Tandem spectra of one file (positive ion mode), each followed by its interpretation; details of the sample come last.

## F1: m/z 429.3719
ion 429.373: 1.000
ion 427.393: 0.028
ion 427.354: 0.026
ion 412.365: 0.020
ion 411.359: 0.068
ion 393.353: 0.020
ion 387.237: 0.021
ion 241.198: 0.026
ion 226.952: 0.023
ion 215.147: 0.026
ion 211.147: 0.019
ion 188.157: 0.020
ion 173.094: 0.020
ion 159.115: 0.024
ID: Best ion formula, uncertain: C29H49O2+. Eluted at 9.1 min.

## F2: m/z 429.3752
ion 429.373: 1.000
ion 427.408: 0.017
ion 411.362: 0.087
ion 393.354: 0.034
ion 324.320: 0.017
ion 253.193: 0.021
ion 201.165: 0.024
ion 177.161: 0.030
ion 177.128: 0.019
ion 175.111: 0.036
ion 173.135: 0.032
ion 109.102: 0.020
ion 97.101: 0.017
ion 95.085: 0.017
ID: The ion is C29H49O2+. This scan alone may not settle the call. Eluted at 9.1 min.

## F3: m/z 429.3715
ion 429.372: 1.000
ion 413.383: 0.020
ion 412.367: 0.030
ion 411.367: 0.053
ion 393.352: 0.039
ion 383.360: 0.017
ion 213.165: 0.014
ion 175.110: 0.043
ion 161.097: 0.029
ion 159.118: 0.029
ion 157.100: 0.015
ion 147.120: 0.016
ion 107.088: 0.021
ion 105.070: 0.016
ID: Best ion formula, uncertain: C29H49O2+. Eluted at 9.0 min.

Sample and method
Study organism: Homo sapiens
Instrument: maXis
Preparation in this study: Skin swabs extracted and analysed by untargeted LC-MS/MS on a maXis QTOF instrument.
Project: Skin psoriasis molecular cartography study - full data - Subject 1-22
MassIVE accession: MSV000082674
